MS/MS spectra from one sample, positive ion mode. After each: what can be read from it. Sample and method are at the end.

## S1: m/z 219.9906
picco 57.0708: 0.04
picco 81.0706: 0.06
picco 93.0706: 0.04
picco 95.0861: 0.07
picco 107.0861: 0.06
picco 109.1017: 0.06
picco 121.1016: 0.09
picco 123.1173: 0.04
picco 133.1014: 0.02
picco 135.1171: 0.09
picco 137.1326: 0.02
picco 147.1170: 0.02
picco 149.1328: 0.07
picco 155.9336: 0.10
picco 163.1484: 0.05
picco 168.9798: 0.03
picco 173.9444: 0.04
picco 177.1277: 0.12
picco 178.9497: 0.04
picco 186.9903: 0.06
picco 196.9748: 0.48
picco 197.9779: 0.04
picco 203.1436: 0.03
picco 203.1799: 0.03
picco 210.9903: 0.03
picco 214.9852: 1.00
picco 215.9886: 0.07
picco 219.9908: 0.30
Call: No confident match or formula. Observed at 284 s.

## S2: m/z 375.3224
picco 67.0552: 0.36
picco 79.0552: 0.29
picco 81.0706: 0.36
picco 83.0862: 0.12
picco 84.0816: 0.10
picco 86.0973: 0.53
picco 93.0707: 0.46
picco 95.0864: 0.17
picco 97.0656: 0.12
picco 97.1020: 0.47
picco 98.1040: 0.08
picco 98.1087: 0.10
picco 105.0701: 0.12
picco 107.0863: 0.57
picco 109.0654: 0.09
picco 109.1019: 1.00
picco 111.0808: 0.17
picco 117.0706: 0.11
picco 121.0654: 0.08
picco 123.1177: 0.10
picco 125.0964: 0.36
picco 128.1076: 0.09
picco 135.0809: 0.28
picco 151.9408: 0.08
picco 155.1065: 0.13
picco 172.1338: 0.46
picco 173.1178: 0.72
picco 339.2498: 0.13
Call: Ranked ion formulas (unconfirmed): C20H43N2O4+ (94% of fragment height). If C20H43N2O4+: main product ions: 173.1178 C9H17O3+, 172.1338 C9H18NO2+, 155.1065 C9H15O2+, 135.0809 C9H11O+, 128.1076 C7H14NO+, 125.0964 C8H13O+, 123.1177 C9H15+, 121.0654 C8H9O+, 117.0706 C9H9+, 111.0808 C7H11O+, 109.1019 C8H13+, 109.0654 C7H9O+, 107.0863 C8H11+, 105.0701 C8H9+, 97.1020 C7H13+, 97.0656 C6H9O+, 95.0864 C7H11+, 93.0707 C7H9+, 86.0973 C5H12N+, 84.0816 C5H10N+, 83.0862 C6H11+, 81.0706 C6H9+, 79.0552 C6H7+, 67.0552 C5H7+. Observed at 293 s.

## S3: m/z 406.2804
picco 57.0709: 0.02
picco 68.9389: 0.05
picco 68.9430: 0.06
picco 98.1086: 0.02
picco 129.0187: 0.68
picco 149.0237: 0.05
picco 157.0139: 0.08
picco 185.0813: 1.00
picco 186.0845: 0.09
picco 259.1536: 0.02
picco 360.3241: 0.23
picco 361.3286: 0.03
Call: Tentatively CCCCCCOC(=O)C(O)(CC(=O)OCCCC)CC(=O)OCCCC or a related isomer (C20H36O7, [M+NH4]+). Likely class: Carboxylic acids and derivatives. Observed at 281 s.
Peak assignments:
  185.0813 = C9H13O4+
  157.0139 = C6H5O5+
  149.0237 = C8H5O3+
  129.0187 = C5H5O4+
Candidates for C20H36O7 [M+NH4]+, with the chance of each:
  CCCCCCOC(=O)C(O)(CC(=O)OCCCC)CC(=O)OCCCC 41%
  CCCCCCOC(=O)CC(O)(CC(=O)OCCCC)C(=O)OCCCC (in silico) 7%
  none of these 52%

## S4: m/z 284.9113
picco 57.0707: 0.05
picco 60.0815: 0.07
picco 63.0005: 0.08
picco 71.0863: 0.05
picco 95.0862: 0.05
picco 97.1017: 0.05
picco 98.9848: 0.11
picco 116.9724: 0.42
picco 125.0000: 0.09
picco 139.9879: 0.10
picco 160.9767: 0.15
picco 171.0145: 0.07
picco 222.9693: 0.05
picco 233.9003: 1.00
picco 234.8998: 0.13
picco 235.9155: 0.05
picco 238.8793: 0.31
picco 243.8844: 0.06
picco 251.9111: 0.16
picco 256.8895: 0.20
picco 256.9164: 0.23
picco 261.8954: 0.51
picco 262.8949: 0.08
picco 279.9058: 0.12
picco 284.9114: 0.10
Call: Reads as inorganic or metal-containing ion. Observed at 289 s.

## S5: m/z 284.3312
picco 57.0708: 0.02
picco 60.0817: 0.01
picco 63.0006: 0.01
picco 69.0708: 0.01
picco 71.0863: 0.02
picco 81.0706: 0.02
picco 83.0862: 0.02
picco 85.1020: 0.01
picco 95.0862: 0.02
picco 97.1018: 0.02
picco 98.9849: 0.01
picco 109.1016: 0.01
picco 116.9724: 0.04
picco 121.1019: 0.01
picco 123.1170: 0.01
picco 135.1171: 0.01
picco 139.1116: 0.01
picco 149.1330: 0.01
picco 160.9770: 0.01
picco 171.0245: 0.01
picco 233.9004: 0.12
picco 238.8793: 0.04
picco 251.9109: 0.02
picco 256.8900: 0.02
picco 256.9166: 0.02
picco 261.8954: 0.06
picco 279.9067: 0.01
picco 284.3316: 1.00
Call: Reads as inorganic or metal-containing ion. This scan alone may not settle the call. Observed at 284 s.

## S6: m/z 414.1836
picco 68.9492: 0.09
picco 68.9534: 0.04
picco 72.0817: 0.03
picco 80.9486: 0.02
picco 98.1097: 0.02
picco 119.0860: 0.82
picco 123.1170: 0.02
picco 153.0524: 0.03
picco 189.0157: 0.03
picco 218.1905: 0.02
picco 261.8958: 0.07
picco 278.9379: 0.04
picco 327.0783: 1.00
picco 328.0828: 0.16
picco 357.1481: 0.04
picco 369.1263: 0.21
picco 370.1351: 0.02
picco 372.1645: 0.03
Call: Losses from the precursor: C2H7N to 369.1263. Low-mass fragments fit 119.0860 C9H11+. Observed at 290 s.

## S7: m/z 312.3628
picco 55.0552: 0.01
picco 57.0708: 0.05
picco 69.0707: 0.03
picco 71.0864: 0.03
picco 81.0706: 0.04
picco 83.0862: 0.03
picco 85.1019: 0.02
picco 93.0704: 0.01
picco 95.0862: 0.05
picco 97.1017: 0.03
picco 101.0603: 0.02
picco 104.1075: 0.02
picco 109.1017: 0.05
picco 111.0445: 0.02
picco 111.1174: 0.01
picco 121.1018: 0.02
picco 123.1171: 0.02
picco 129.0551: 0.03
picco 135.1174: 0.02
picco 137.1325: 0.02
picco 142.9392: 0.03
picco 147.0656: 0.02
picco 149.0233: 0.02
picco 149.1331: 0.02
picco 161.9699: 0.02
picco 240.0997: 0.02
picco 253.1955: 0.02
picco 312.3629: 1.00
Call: Composition C21H46N+; not identified further. This scan alone may not settle the call. Observed at 281 s.

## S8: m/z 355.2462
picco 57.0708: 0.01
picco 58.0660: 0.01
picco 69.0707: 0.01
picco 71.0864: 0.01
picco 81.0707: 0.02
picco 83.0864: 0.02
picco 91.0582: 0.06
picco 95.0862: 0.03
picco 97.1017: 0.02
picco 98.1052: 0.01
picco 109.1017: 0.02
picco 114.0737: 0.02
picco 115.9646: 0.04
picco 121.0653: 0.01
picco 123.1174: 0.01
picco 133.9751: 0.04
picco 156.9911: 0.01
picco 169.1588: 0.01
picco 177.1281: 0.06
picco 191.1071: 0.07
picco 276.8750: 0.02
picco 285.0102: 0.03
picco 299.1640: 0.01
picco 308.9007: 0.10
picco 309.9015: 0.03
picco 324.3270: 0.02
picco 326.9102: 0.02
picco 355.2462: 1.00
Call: Low-mass fragments fit 123.1174 C9H15+, 121.0653 C8H9O+, 109.1017 C8H13+, 97.1017 C7H13+, 95.0862 C7H11+, 83.0864 C6H11+, 81.0707 C6H9+, 71.0864 C5H11+, 69.0707 C5H9+, 58.0660 C3H8N+. Observed at 294 s.

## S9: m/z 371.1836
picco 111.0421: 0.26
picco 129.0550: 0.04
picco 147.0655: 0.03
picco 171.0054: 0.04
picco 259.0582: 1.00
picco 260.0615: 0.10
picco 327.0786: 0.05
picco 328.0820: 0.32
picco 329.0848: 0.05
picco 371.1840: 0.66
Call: Best ion formula, uncertain: C20H28NaO5+. Observed at 293 s.
Peak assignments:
  371.1840 = precursor
  259.0582 = C12H12NaO5+ loss of C8H16
  111.0421 = C4H8NaO2+

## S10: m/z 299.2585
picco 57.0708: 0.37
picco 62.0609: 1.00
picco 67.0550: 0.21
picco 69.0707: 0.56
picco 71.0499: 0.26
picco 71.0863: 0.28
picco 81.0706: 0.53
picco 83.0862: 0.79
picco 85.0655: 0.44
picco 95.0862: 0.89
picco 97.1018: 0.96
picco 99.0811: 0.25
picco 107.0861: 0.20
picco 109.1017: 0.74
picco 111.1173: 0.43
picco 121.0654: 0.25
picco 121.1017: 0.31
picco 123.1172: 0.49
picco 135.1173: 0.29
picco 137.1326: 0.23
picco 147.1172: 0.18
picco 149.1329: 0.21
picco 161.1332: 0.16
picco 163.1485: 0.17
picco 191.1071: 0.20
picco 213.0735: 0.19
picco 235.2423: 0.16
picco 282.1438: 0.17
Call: Ion C18H35O3+, likely [M+H]+ of C18H34O3; structure open. Likely class: Fatty Acyls. Observed at 291 s.
Peak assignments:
  235.2423 = C17H31+ loss of CH2O2 + H2O
  163.1485 = C12H19+ loss of C6H16O3
  161.1332 = C12H17+ loss of C6H18O3
  149.1329 = C11H17+ loss of C7H18O3
  147.1172 = C11H15+ loss of C7H20O3
  137.1326 = C10H17+ loss of C8H18O3
  135.1173 = C10H15+ loss of C8H20O3
  123.1172 = C9H15+ loss of C9H20O3
  121.1017 = C9H13+ loss of C9H22O3
  121.0654 = C8H9O+ loss of C10H26O2
  111.1173 = C8H15+ loss of C10H20O3
  109.1017 = C8H13+ loss of C10H22O3
  107.0861 = C8H11+ loss of C10H24O3
  99.0811 = C6H11O+
  97.1018 = C7H13+
  95.0862 = C7H11+
  85.0655 = C5H9O+
  83.0862 = C6H11+
  81.0706 = C6H9+
  71.0863 = C5H11+
  71.0499 = C4H7O+
  69.0707 = C5H9+
  67.0550 = C5H7+
  57.0708 = C4H9+
Candidates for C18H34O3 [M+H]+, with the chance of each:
  9-Oxooctadecanoic acid, CCCCCCCCCC(=O)CCCCCCCC(=O)O 46%
  10-Oxooctadecanoic acid, CCCCCCCCC(=O)CCCCCCCCC(=O)O 5%
  FA 18:1+1O, CCCCCCCCC1OC1CCCCCCCC(=O)O 4%
  none of these 45%

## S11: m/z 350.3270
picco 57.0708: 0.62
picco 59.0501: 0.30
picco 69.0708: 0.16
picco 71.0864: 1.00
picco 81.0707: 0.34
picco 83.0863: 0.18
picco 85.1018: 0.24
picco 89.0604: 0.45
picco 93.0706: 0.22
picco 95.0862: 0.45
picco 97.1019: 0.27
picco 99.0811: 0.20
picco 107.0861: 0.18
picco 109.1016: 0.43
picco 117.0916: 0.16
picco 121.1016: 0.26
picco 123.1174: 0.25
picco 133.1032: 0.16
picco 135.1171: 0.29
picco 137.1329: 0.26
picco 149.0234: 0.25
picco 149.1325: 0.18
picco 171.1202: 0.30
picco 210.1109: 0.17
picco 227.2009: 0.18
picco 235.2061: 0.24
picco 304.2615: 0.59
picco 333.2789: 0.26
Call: Best ion formula, uncertain: C19H44NO4+. This spectrum alone may not be enough to confirm it. Observed at 296 s.
Peak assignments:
  149.1325 = C11H17+
  137.1329 = C10H17+
  135.1171 = C10H15+
  123.1174 = C9H15+
  121.1016 = C9H13+
  117.0916 = C6H13O2+
  109.1016 = C8H13+
  107.0861 = C8H11+
  99.0811 = C6H11O+
  97.1019 = C7H13+
  95.0862 = C7H11+
  93.0706 = C7H9+
  85.1018 = C6H13+
  83.0863 = C6H11+
  81.0707 = C6H9+
  71.0864 = C5H11+
  69.0708 = C5H9+
  59.0501 = C3H7O+
  57.0708 = C4H9+
Candidates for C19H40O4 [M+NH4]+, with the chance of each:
  2-[2-(2-tridecoxyethoxy)ethoxy]ethanol, CCCCCCCCCCCCCOCCOCCOCCO 20%
  2-[2-(2-tridecan-2-yloxyethoxy)ethoxy]ethanol, CCCCCCCCCCCC(C)OCCOCCOCCO 3%
  none of these 77%

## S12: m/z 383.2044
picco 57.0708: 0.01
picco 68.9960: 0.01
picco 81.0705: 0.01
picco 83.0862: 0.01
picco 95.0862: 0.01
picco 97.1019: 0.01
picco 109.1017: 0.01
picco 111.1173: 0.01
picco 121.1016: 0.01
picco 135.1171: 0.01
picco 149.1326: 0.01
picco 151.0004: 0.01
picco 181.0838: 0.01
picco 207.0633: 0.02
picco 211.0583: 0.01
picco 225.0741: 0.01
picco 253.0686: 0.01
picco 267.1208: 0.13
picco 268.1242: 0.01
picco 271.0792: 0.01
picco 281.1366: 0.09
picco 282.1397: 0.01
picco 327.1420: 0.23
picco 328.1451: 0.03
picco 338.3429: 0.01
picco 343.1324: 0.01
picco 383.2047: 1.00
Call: [M+Na]+ of C18H32O7, probably Tributyl citrate, CCCCOC(=O)CC(O)(CC(=O)OCCCC)C(=O)OCCCC. Likely class: Carboxylic acids and derivatives. Observed at 280 s.
Peak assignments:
  383.2047 = precursor
  327.1420 = C14H24NaO7+ loss of C4H8
  281.1366 = C13H22NaO5+ loss of C5H10O2
  271.0792 = C10H16NaO7+ loss of C8H16
  267.1208 = C12H20NaO5+ loss of C6H12O2
  253.0686 = C10H14NaO6+ loss of C8H18O
  225.0741 = C9H14NaO5+ loss of C9H18O2
  207.0633 = C9H12NaO4+ loss of C9H20O3
  109.1017 = C8H13+
  97.1019 = C7H13+
Candidates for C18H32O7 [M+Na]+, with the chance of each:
  Tributyl citrate, CCCCOC(=O)CC(O)(CC(=O)OCCCC)C(=O)OCCCC 86%
  tris(2-methylpropyl) 2-hydroxypropane-1,2,3-tricarboxylate, CC(C)COC(=O)CC(O)(CC(=O)OCC(C)C)C(=O)OCC(C)C 6%
  none of these 8%

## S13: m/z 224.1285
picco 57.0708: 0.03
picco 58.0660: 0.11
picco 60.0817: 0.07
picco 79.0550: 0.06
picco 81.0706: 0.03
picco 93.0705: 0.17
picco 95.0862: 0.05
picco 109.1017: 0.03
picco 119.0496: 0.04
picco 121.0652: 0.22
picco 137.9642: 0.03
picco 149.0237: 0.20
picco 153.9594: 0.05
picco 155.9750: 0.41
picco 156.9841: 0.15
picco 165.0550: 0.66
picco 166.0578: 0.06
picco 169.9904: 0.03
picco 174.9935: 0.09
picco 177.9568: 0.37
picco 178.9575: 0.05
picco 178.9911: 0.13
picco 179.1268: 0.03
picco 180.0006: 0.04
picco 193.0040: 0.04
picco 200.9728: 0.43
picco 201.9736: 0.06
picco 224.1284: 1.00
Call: Best ion formula, uncertain: C12H18NO3+. Observed at 287 s.

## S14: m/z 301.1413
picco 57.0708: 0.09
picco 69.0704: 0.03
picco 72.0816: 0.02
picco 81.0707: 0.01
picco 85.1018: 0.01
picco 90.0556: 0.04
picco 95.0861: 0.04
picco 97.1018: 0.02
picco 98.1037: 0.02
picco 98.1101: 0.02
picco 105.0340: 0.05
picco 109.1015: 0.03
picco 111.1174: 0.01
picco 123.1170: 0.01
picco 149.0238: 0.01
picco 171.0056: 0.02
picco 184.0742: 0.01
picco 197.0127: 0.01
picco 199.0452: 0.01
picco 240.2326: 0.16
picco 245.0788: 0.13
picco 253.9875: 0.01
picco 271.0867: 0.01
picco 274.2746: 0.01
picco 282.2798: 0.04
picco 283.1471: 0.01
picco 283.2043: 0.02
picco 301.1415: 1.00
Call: Composition C16H22NaO4+; not identified further. Observed at 282 s.
Peak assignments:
  301.1415 = precursor
  245.0788 = C12H14NaO4+ loss of C4H8
  149.0238 = C8H5O3+ loss of C8H17NaO
  123.1170 = C9H15+ loss of C7H7NaO4
  111.1174 = C8H15+ loss of C8H7NaO4
  109.1015 = C8H13+ loss of C8H9NaO4
  105.0340 = C7H5O+ loss of C9H17NaO3
  97.1018 = C7H13+
  95.0861 = C7H11+
  85.1018 = C6H13+
  81.0707 = C6H9+
  69.0704 = C5H9+
  57.0708 = C4H9+
Candidates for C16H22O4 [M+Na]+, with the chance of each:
  Dibutyl phthalate, CCCCOC(=O)c1ccccc1C(=O)OCCCC 18%
  Diisobutyl phthalate, CC(C)COC(=O)c1ccccc1C(=O)OCC(C)C 6%
  none of these 76%

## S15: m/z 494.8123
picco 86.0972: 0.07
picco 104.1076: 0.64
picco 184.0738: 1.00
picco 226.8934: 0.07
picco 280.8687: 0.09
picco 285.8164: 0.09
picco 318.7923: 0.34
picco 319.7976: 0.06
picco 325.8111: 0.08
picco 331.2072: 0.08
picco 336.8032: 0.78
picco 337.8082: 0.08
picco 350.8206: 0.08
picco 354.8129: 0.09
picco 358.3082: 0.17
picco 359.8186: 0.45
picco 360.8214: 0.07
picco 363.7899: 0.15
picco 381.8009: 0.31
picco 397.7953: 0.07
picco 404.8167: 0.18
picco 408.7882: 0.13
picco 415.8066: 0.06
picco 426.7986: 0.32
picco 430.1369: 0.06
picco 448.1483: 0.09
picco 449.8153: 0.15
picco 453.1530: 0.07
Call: Reads as inorganic or metal-containing ion. Observed at 286 s.

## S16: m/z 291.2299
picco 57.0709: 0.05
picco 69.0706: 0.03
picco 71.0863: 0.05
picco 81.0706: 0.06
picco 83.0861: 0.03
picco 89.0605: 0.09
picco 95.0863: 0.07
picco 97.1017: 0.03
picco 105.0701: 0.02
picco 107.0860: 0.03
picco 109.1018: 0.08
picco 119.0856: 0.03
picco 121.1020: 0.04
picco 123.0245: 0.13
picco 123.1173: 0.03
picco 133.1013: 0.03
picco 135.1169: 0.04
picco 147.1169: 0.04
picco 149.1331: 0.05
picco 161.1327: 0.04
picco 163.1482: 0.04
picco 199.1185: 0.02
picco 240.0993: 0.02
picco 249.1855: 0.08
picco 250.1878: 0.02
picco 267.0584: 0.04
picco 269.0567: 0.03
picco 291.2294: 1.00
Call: Low-mass fragments fit 123.1173 C9H15+, 109.1018 C8H13+, 97.1017 C7H13+, 95.0863 C7H11+, 89.0605 C4H9O2+, 83.0861 C6H11+, 81.0706 C6H9+, 71.0863 C5H11+, 69.0706 C5H9+. Commonly read as 89.0605 (polyethylene glycol unit), though other structures fit. Observed at 281 s.

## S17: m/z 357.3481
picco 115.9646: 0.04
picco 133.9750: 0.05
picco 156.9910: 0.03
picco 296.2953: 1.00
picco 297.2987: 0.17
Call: Best ion formula, uncertain: C21H45N2O2+. Observed at 298 s.
Peak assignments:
  296.2953 = C19H38NO+ loss of C2H7NO
Candidates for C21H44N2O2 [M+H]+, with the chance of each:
  3-(hexadecanoylamino)-N,N-dimethylpropan-1-amine oxide, CCCCCCCCCCCCCCCC(=O)NCCC[N+](C)(C)[O-] 43%
  none of these 57%

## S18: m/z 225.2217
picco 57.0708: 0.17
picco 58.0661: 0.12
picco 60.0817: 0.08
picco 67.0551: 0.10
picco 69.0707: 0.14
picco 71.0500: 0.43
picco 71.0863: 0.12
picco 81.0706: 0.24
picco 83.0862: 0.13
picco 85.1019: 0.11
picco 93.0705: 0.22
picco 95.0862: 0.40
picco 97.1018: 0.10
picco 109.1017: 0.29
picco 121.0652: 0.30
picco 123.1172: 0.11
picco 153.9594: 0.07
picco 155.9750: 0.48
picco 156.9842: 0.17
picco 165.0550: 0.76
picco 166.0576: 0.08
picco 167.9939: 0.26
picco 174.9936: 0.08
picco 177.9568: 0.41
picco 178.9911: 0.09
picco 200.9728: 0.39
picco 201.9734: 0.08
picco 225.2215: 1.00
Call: Ion C15H29O+, likely [M+H]+ of C15H28O; structure open. Observed at 296 s.

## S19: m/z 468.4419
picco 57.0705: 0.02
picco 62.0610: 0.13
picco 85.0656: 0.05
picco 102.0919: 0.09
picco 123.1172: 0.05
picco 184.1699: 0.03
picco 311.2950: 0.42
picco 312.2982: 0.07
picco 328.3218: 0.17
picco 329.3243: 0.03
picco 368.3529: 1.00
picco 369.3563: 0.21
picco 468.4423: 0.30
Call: Likely CCCCCCCCCCCCCCCCCC(=O)OCCN1C(C)(C)CC(O)CC1(C)C or a close isomer (C29H57NO3, [M+H]+). Observed at 285 s.
Peak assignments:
  468.4423 = precursor
  368.3529 = C23H46NO2+ loss of C6H12O
  328.3218 = C20H42NO2+ loss of C9H16O
  311.2950 = C20H39O2+ loss of C9H19NO
  123.1172 = C9H15+
  102.0919 = C5H12NO+
  85.0656 = C5H9O+
  62.0610 = C2H8NO+
Candidates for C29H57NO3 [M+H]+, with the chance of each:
  CCCCCCCCCCCCCCCCCC(=O)OCCN1C(C)(C)CC(O)CC1(C)C 70%
  none of these 30%

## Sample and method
Species: Mus musculus
Acquired on: Q Exactive Plus
Strain: Neuro-2a
Treatment: acetamiprid
Material: cells
Dataset: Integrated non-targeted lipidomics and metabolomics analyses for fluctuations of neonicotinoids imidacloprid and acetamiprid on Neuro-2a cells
